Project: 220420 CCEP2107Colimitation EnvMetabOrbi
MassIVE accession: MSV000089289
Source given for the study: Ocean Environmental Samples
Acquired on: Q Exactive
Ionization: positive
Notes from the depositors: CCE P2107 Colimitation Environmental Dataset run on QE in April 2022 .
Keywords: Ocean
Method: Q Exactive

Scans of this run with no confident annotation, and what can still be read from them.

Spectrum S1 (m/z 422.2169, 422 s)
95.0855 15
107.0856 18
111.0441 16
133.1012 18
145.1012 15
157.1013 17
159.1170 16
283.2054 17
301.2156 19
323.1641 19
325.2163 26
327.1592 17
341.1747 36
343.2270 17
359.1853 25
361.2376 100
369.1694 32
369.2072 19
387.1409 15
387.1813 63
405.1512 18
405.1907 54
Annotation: Ion C22H32NO7+, likely [M+NH4]+ of C22H28O7; structure open. Estimated probability 0.82.
Annotated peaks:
95.0855 = C7H11+
107.0856 = C8H11+
111.0441 = C6H7O2+
157.1013 = C12H13+
159.1170 = C12H15+
283.2054 = C20H27O+
301.2156 = C20H29O2+
323.1641 = C21H23O3+
327.1592 = C20H23O4+
341.1747 = C21H25O4+
359.1853 = C21H27O5+
369.1694 = C22H25O5+
387.1813 = C22H27O6+
405.1907 = C22H29O7+

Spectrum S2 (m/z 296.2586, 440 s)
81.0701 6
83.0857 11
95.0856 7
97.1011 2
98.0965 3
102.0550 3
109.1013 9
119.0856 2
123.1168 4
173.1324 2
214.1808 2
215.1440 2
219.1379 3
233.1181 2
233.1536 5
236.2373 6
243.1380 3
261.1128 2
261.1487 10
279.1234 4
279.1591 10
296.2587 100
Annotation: Tentative composition C18H34NO2+. A better scan would help confirm this. Estimated probability 0.83.
Annotated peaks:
81.0701 = C6H9+
83.0857 = C6H11+
95.0856 = C7H11+
97.1011 = C7H13+
98.0965 = C6H12N+
102.0550 = C4H8NO2+
109.1013 = C8H13+
119.0856 = C9H11+
123.1168 = C9H15+
214.1808 = C12H24NO2+
236.2373 = C16H30N+
296.2587 = C18H34NO2+ (precursor)

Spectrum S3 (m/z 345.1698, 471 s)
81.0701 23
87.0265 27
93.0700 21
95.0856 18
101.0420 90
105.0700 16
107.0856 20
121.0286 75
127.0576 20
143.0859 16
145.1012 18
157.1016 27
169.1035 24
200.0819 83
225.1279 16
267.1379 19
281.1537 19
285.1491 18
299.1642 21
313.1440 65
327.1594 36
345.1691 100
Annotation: The ion is C20H25O5+. Estimated probability 1.00.
Annotated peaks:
81.0701 = C6H9+
93.0700 = C7H9+
95.0856 = C7H11+
105.0700 = C8H9+
107.0856 = C8H11+
121.0286 = C7H5O2+
143.0859 = C11H11+
157.1016 = C12H13+
225.1279 = C16H17O+
267.1379 = C18H19O2+
281.1537 = C19H21O2+
285.1491 = C18H21O3+
299.1642 = C19H23O3+
313.1440 = C19H21O4+
327.1594 = C20H23O4+
345.1691 = C20H25O5+ (precursor)

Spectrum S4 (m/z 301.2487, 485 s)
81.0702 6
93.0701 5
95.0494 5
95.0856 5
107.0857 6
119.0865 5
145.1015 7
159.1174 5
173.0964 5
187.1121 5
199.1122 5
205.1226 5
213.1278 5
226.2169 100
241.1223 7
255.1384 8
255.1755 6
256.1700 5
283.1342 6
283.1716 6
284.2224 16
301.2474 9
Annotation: Ion C16H33N2O3+, likely [M+H]+ of C16H32N2O3; structure open. Estimated probability 0.81.
Candidates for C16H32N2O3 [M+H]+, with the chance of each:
2-[2-(dodecanoylamino)ethylamino]acetic acid, CCCCCCCCCCCC(=O)NCCNCC(=O)O (15%)
something else (85%)
Annotated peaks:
81.0702 = C6H9+
93.0701 = C7H9+
95.0494 = C6H7O+
95.0856 = C7H11+
107.0857 = C8H11+
119.0865 = C9H11+
159.1174 = C12H15+
226.2169 = C14H28NO+
284.2224 = C16H30NO3+
301.2474 = C16H33N2O3+ (precursor)

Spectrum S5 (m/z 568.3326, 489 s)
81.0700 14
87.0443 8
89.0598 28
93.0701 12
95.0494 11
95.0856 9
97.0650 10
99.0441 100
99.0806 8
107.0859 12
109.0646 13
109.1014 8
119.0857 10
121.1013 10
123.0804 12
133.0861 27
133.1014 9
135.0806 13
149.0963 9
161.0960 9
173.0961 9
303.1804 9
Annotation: Ion C26H50NO12+, likely [M+NH4]+ of C26H46O12; structure open. Estimated probability 0.75.
Annotated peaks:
81.0700 = C6H9+
87.0443 = C4H7O2+
89.0598 = C4H9O2+
93.0701 = C7H9+
95.0494 = C6H7O+
95.0856 = C7H11+
97.0650 = C6H9O+
99.0441 = C5H7O2+
99.0806 = C6H11O+
107.0859 = C8H11+
109.0646 = C7H9O+
109.1014 = C8H13+
119.0857 = C9H11+
123.0804 = C8H11O+
135.0806 = C9H11O+
149.0963 = C10H13O+
161.0960 = C11H13O+
173.0961 = C12H13O+
303.1804 = C15H27O6+

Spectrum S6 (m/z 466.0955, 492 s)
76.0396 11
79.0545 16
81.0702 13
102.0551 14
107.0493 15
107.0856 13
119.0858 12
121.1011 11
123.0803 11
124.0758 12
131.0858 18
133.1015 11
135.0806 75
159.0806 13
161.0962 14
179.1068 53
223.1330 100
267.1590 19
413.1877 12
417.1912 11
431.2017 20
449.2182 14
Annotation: By mass alone: 135.0806 C9H11O+, 131.0858 C10H11+, 124.0758 C7H10NO+, 123.0803 C8H11O+, 119.0858 C9H11+, 107.0856 C8H11+, 107.0493 C7H7O+, 102.0551 C4H8NO2+, 81.0702 C6H9+, 79.0545 C6H7+, 76.0396 C2H6NO2+. Formula candidates: C13H25NO15P+, score 0.46; C24H20NO7S+, score 0.29; C16H24N3O9S2+, score 0.24. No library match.

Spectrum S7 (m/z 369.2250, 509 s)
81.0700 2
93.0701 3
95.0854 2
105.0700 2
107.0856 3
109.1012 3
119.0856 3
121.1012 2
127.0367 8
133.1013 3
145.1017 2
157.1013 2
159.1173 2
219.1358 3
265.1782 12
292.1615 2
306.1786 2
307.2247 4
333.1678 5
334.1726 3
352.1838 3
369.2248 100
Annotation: Tentative composition C18H34NaO6+. Estimated probability 0.56.
Annotated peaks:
81.0700 = C6H9+
93.0701 = C7H9+
95.0854 = C7H11+
105.0700 = C8H9+
107.0856 = C8H11+
109.1012 = C8H13+
119.0856 = C9H11+
127.0367 = C4H8NaO3+
157.1013 = C12H13+
159.1173 = C12H15+
219.1358 = C12H20NaO2+
265.1782 = C14H26NaO3+
307.2247 = C17H32NaO3+
369.2248 = C18H34NaO6+ (precursor)

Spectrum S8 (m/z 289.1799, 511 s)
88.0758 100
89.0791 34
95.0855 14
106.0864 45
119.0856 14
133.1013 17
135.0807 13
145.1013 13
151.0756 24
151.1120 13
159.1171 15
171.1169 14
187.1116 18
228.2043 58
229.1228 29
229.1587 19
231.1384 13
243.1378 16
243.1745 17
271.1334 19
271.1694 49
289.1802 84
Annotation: The ion is C18H25O3+. Estimated probability 0.94.
Annotated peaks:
95.0855 = C7H11+
119.0856 = C9H11+
135.0807 = C9H11O+
151.0756 = C9H11O2+
151.1120 = C10H15O+
159.1171 = C12H15+
171.1169 = C13H15+
187.1116 = C13H15O+
229.1228 = C15H17O2+
229.1587 = C16H21O+
231.1384 = C15H19O2+
243.1378 = C16H19O2+
243.1745 = C17H23O+
271.1694 = C18H23O2+
289.1802 = C18H25O3+ (precursor)

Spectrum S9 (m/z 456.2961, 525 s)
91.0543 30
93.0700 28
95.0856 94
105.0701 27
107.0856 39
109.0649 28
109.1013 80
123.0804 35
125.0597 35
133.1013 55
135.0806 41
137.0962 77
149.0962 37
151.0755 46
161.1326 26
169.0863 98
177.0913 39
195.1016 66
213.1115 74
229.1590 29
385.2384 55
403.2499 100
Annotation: Ion C24H42NO7+, likely [M+NH4]+ of C24H38O7; structure open. Estimated probability 0.98.
Annotated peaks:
91.0543 = C7H7+
93.0700 = C7H9+
95.0856 = C7H11+
105.0701 = C8H9+
107.0856 = C8H11+
109.0649 = C7H9O+
109.1013 = C8H13+
123.0804 = C8H11O+
125.0597 = C7H9O2+
135.0806 = C9H11O+
137.0962 = C9H13O+
149.0962 = C10H13O+
151.0755 = C9H11O2+
161.1326 = C12H17+
169.0863 = C9H13O3+
177.0913 = C11H13O2+
195.1016 = C11H15O3+
213.1115 = C11H17O4+
229.1590 = C16H21O+
385.2384 = C24H33O4+

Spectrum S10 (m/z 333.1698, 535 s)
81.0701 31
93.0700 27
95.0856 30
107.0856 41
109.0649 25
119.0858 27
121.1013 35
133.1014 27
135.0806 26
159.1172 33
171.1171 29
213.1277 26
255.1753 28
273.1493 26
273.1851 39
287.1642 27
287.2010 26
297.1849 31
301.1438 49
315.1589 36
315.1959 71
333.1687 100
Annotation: The ion is C19H25O5+. A better scan would help confirm this. Estimated probability 0.98.
Annotated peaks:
81.0701 = C6H9+
93.0700 = C7H9+
95.0856 = C7H11+
107.0856 = C8H11+
109.0649 = C7H9O+
119.0858 = C9H11+
135.0806 = C9H11O+
159.1172 = C12H15+
171.1171 = C13H15+
213.1277 = C15H17O+
255.1753 = C18H23O+
273.1493 = C17H21O3+
287.1642 = C18H23O3+
301.1438 = C18H21O4+
315.1589 = C19H23O4+
333.1687 = C19H25O5+ (precursor)

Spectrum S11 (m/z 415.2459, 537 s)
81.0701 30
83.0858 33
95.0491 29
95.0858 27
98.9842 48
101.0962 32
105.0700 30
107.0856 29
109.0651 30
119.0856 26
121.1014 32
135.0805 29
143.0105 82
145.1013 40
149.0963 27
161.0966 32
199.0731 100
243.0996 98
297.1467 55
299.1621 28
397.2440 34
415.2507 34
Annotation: [M+H]+ of C18H39O8P; probably bis(2-butoxyethyl) 2-(3-hydroxybutoxy)ethyl phosphate, CCCCOCCOP(=O)(OCCOCCCC)OCCOCCC(C)O or a near isomer. Estimated probability 0.78.
Annotated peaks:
81.0701 = C6H9+
83.0858 = C6H11+
95.0491 = C6H7O+
95.0858 = C7H11+
98.9842 = H4O4P+
101.0962 = C6H13O+
105.0700 = C8H9+
107.0856 = C8H11+
109.0651 = C7H9O+
119.0856 = C9H11+
135.0805 = C9H11O+
143.0105 = C2H8O5P+
149.0963 = C10H13O+
161.0966 = C11H13O+
199.0731 = C6H16O5P+
243.0996 = C8H20O6P+
297.1467 = C12H26O6P+
299.1621 = C12H28O6P+
415.2507 = C18H40O8P+ (precursor)

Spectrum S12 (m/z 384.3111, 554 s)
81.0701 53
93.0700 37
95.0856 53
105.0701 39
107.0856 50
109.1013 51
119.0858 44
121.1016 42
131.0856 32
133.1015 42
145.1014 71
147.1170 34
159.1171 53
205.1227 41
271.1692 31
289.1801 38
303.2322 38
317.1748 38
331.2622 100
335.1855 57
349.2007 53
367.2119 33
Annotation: Tentative composition C22H42NO4+. Estimated probability 0.67.
Annotated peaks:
81.0701 = C6H9+
93.0700 = C7H9+
95.0856 = C7H11+
105.0701 = C8H9+
107.0856 = C8H11+
109.1013 = C8H13+
119.0858 = C9H11+
131.0856 = C10H11+
147.1170 = C11H15+
159.1171 = C12H15+
205.1227 = C13H17O2+
303.2322 = C20H31O2+

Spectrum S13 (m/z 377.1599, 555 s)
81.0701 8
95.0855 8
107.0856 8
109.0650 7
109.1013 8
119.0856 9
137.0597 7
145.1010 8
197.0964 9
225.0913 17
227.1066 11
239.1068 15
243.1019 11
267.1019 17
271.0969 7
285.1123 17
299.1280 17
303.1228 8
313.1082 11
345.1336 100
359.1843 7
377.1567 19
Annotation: Ion C20H25O7+, likely [M+H]+ of C20H24O7; structure open. Estimated probability 0.89.
Annotated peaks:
81.0701 = C6H9+
95.0855 = C7H11+
107.0856 = C8H11+
109.0650 = C7H9O+
109.1013 = C8H13+
119.0856 = C9H11+
137.0597 = C8H9O2+
197.0964 = C14H13O+
225.0913 = C15H13O2+
227.1066 = C15H15O2+
239.1068 = C16H15O2+
243.1019 = C15H15O3+
267.1019 = C17H15O3+
271.0969 = C16H15O4+
285.1123 = C17H17O4+
299.1280 = C18H19O4+
303.1228 = C17H19O5+
313.1082 = C18H17O5+
345.1336 = C19H21O6+
377.1567 = C20H25O7+ (precursor)

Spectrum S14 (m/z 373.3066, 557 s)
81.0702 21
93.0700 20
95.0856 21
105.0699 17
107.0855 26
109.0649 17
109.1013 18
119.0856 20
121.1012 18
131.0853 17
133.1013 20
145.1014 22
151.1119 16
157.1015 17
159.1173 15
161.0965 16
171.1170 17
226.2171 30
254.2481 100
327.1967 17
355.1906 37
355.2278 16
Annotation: By mass alone: 171.1170 C13H15+, 159.1173 C12H15+, 157.1015 C12H13+, 151.1119 C10H15O+, 131.0853 C10H11+, 119.0856 C9H11+, 109.1013 C8H13+, 109.0649 C7H9O+, 107.0855 C8H11+, 105.0699 C8H9+, 95.0856 C7H11+, 93.0700 C7H9+, 81.0702 C6H9+. No formula scored well. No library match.

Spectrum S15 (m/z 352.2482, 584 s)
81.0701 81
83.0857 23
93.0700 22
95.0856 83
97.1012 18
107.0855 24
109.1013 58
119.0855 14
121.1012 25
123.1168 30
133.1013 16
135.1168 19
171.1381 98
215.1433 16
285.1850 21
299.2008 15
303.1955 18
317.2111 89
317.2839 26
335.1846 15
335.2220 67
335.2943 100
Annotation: Ion C20H34NO4+, likely [M+NH4]+ of C20H30O4; structure open. Estimated probability 0.99.
Annotated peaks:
81.0701 = C6H9+
83.0857 = C6H11+
93.0700 = C7H9+
95.0856 = C7H11+
97.1012 = C7H13+
107.0855 = C8H11+
109.1013 = C8H13+
119.0855 = C9H11+
123.1168 = C9H15+
135.1168 = C10H15+
171.1381 = C10H19O2+
285.1850 = C19H25O2+
299.2008 = C20H27O2+
303.1955 = C19H27O3+
317.2111 = C20H29O3+
335.2220 = C20H31O4+

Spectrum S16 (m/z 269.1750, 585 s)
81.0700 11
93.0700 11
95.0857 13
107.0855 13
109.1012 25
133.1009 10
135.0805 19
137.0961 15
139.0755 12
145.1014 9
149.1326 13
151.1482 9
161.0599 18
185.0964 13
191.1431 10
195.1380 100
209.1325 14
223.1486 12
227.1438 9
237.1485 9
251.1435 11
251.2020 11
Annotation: Ion C15H25O4+, likely [M+H]+ of C15H24O4; structure open. Estimated probability 0.86.
Annotated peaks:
81.0700 = C6H9+
93.0700 = C7H9+
95.0857 = C7H11+
107.0855 = C8H11+
109.1012 = C8H13+
135.0805 = C9H11O+
137.0961 = C9H13O+
139.0755 = C8H11O2+
149.1326 = C11H17+
151.1482 = C11H19+
185.0964 = C13H13O+
191.1431 = C13H19O+
195.1380 = C12H19O2+
237.1485 = C14H21O3+

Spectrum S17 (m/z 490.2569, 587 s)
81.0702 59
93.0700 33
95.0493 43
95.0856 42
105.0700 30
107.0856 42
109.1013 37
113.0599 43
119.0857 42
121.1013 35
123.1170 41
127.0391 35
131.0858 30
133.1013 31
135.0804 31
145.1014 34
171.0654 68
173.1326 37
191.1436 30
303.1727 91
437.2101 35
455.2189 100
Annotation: Tentative composition C23H41NO8P+. Another ion of the same compound would help confirm this. Estimated probability 0.74.
Annotated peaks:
81.0702 = C6H9+
93.0700 = C7H9+
95.0493 = C6H7O+
95.0856 = C7H11+
105.0700 = C8H9+
107.0856 = C8H11+
109.1013 = C8H13+
113.0599 = C6H9O2+
119.0857 = C9H11+
123.1170 = C9H15+
127.0391 = C6H7O3+
131.0858 = C10H11+
135.0804 = C9H11O+
171.0654 = C8H11O4+
173.1326 = C13H17+
191.1436 = C13H19O+
303.1727 = C15H28O4P+
437.2101 = C23H34O6P+
455.2189 = C23H36O7P+

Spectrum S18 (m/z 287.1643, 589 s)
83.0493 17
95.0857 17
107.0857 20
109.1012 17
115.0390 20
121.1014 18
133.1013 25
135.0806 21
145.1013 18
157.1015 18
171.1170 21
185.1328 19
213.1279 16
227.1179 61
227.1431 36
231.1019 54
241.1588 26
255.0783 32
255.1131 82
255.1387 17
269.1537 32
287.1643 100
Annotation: The ion is C18H23O3+. Estimated probability 0.99.
Annotated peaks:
83.0493 = C5H7O+
95.0857 = C7H11+
107.0857 = C8H11+
109.1012 = C8H13+
115.0390 = C5H7O3+
135.0806 = C9H11O+
157.1015 = C12H13+
171.1170 = C13H15+
185.1328 = C14H17+
213.1279 = C15H17O+
227.1431 = C16H19O+
231.1019 = C14H15O3+
241.1588 = C17H21O+
255.1387 = C17H19O2+
269.1537 = C18H21O2+
287.1643 = C18H23O3+ (precursor)

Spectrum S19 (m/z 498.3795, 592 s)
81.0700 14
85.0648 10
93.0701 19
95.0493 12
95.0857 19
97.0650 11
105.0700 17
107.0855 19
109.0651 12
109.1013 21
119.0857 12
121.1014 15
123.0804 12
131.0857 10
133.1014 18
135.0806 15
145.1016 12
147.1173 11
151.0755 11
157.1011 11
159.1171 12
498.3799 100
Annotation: Tentative composition C28H52NO6+. Estimated probability 0.82.
Annotated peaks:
81.0700 = C6H9+
85.0648 = C5H9O+
93.0701 = C7H9+
95.0493 = C6H7O+
95.0857 = C7H11+
97.0650 = C6H9O+
105.0700 = C8H9+
107.0855 = C8H11+
109.0651 = C7H9O+
109.1013 = C8H13+
119.0857 = C9H11+
123.0804 = C8H11O+
131.0857 = C10H11+
135.0806 = C9H11O+
147.1173 = C11H15+
151.0755 = C9H11O2+
157.1011 = C12H13+
159.1171 = C12H15+
498.3799 = C28H52NO6+ (precursor)

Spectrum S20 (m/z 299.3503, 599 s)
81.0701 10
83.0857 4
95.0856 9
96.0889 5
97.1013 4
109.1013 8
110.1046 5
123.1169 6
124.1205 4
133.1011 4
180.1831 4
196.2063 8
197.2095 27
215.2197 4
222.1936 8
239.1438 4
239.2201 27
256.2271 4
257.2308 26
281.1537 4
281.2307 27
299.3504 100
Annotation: By mass alone: 97.1013 C7H13+, 95.0856 C7H11+, 83.0857 C6H11+, 81.0701 C6H9+. No formula scored well. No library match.

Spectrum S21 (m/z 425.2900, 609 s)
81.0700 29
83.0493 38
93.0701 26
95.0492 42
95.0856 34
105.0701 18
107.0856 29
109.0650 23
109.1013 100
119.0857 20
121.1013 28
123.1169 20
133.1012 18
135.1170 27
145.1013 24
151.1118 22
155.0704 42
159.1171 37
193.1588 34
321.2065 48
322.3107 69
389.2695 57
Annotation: Ion C24H41O6+, likely [M+H]+ of C24H40O6; structure open. Estimated probability 0.71.
Annotated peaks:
81.0700 = C6H9+
83.0493 = C5H7O+
93.0701 = C7H9+
95.0492 = C6H7O+
95.0856 = C7H11+
105.0701 = C8H9+
107.0856 = C8H11+
109.0650 = C7H9O+
109.1013 = C8H13+
119.0857 = C9H11+
123.1169 = C9H15+
135.1170 = C10H15+
151.1118 = C10H15O+
155.0704 = C8H11O3+
159.1171 = C12H15+
193.1588 = C13H21O+
321.2065 = C19H29O4+
389.2695 = C24H37O4+

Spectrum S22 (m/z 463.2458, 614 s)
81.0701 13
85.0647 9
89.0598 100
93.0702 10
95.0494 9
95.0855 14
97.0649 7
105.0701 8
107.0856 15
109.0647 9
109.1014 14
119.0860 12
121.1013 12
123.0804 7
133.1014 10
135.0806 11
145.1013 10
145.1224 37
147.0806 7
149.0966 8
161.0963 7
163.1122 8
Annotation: Ion C24H40KO6+, likely [M+K]+ of C24H40O6; structure open. Class: Prenol lipids. Estimated probability 0.89.
Annotated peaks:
81.0701 = C6H9+
85.0647 = C5H9O+
93.0702 = C7H9+
95.0494 = C6H7O+
95.0855 = C7H11+
97.0649 = C6H9O+
105.0701 = C8H9+
107.0856 = C8H11+
109.0647 = C7H9O+
109.1014 = C8H13+
119.0860 = C9H11+
123.0804 = C8H11O+
135.0806 = C9H11O+
145.1224 = C8H17O2+
147.0806 = C10H11O+
149.0966 = C10H13O+
161.0963 = C11H13O+
163.1122 = C11H15O+
